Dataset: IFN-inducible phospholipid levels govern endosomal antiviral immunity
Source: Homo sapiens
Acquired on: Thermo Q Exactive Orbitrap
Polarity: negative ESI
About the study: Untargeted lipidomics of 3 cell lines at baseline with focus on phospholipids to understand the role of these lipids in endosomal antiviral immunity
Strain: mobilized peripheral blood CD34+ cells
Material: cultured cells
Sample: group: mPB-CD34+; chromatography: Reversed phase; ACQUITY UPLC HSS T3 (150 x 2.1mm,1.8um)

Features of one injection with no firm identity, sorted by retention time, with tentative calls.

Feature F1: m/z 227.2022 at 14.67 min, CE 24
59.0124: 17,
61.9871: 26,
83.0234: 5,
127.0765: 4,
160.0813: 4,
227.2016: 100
Best ion formula, uncertain: C14H27O2-. Possibly formed in the source.

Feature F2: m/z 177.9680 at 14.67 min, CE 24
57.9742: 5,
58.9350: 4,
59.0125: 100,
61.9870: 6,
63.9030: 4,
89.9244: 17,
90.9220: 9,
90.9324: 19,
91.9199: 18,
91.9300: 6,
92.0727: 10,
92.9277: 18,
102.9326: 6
Reads as inorganic or metal-containing ion.

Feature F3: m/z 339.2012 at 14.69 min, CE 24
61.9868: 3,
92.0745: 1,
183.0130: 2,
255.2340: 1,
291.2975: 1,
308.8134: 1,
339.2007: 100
Best ion formula, uncertain: C19H31O3S-.

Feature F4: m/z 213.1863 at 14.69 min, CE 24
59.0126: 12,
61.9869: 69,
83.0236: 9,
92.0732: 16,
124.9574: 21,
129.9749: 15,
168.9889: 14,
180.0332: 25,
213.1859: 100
Unknown. The spectrum may be mixed.

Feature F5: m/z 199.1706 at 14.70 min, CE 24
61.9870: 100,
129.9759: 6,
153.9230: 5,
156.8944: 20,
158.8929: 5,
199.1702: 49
Reads as inorganic or metal-containing ion. The spectrum may be mixed.

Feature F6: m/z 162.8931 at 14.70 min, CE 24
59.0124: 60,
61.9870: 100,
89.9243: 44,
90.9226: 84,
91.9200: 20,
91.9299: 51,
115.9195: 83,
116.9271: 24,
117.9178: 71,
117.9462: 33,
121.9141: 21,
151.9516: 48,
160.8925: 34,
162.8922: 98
Reads as inorganic or metal-containing ion.

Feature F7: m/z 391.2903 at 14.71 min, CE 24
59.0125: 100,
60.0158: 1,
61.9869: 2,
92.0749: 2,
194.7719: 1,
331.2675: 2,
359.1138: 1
Tentative formulas, best first: C21H43O4S- 0.23.

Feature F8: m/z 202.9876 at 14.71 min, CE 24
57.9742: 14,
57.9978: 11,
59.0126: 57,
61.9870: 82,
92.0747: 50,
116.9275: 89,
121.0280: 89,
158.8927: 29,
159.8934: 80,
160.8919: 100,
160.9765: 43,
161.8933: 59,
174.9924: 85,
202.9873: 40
Reads as inorganic or metal-containing ion. This scan alone may not settle the call.

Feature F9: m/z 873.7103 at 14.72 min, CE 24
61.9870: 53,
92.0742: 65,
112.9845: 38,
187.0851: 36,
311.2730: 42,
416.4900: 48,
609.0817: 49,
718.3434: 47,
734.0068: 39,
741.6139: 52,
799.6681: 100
Best ion formula, uncertain: C49H98N2O8P-. Much of the strong signal is not assigned to this ion.

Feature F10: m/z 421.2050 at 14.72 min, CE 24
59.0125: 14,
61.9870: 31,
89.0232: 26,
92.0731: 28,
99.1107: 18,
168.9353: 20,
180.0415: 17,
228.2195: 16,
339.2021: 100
Not annotated.

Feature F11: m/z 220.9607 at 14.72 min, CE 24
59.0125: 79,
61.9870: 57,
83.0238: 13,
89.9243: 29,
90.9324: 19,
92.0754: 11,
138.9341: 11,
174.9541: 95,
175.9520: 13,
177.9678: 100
Reads as inorganic or metal-containing ion.

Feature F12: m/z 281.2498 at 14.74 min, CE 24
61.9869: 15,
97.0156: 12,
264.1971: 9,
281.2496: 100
Best ion formula, uncertain: C18H33O2-.

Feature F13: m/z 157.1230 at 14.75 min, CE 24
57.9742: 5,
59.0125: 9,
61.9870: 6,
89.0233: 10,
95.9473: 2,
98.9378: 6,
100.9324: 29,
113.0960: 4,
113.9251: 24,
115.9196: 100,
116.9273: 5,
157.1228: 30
Best ion formula, uncertain: C9H17O2-. Much of the strong signal is not assigned to this ion. The spectrum may be mixed.

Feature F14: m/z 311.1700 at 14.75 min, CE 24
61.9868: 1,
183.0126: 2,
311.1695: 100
Best ion formula, uncertain: C17H27O3S-. This scan alone may not settle the call.
Peaks: m/z 311.1695 C17H27O3S- precursor; m/z 183.0126 C8H7O3S- loss of C9H20

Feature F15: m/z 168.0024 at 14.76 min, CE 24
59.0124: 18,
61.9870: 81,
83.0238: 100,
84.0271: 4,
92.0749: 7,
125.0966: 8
No annotation.

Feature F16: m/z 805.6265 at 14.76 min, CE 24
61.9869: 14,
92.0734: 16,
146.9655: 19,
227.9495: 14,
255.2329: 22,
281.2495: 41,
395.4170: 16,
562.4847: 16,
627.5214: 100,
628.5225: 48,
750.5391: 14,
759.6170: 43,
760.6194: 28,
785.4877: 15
Mass differences fit CH2O2 to 759.6170.

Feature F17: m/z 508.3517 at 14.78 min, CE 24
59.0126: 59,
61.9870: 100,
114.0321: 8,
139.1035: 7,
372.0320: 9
Tentative formulas, best first: C29H51NO4P- 0.59; C25H50NO9- 0.22.

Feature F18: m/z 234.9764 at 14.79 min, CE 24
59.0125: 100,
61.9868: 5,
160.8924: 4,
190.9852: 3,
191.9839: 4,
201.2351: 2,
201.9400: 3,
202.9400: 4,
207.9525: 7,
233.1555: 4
Tentative formulas, best first: C6H4ClN2O6- 0.75.

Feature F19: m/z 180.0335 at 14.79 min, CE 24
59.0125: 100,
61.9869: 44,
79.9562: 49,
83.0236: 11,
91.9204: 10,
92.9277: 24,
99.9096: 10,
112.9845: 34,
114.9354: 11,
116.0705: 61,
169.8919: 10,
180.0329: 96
Tentative formulas, best first: C5H10NO4S- 0.38.

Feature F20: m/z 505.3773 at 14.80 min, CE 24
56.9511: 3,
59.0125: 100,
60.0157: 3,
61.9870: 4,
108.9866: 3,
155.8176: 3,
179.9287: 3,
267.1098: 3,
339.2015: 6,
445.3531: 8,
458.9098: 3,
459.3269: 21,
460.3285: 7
Tentative formulas, best first: C28H49N4O4- 0.15.

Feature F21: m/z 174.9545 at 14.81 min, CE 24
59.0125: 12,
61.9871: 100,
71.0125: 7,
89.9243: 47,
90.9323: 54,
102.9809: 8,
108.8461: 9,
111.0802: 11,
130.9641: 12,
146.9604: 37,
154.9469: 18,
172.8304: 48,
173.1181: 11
Reads as inorganic or metal-containing ion.

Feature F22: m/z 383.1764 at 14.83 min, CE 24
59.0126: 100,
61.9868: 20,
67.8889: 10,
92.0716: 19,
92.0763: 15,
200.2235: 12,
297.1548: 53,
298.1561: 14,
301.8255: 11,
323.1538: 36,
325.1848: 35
Tentative formulas, best first: C22H24FN2O3- 0.14. Mass differences fit C2H4O2 to 323.1538.

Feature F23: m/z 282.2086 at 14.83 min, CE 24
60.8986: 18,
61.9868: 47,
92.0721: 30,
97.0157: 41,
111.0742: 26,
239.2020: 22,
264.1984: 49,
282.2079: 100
Best ion formula, uncertain: C16H28NO3-.
Peaks: m/z 282.2079 C16H28NO3- precursor; m/z 264.1984 C16H26NO2- loss of H2O; m/z 239.2020 C15H27O2- loss of HNCO; m/z 92.0721 C3H10NO2- loss of C13H18O

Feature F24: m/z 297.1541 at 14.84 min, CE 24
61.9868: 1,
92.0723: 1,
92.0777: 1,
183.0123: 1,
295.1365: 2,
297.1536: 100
The ion is C16H25O3S-.

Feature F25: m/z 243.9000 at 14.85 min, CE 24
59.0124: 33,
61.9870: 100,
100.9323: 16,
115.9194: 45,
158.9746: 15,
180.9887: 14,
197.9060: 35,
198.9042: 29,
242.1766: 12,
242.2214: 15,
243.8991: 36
Reads as inorganic or metal-containing ion.

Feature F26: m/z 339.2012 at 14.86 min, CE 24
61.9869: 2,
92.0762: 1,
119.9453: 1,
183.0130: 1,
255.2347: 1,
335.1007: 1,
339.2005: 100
Best ion formula, uncertain: C19H31O3S-. This scan alone may not settle the call.

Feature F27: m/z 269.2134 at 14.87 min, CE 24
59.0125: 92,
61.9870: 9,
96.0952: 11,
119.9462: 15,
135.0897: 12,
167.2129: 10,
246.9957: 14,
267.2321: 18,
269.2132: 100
Tentative formulas, best first: C16H29O3- 0.48. The spectrum may be mixed.

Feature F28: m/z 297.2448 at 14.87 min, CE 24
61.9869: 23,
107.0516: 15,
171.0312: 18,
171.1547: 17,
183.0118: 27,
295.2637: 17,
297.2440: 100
Best ion formula, uncertain: C18H33O3-. Possibly formed in the source. The spectrum may be mixed.

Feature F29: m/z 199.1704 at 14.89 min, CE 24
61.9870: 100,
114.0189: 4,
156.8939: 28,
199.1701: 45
Reads as inorganic or metal-containing ion. This scan alone may not settle the call. The spectrum may be mixed.
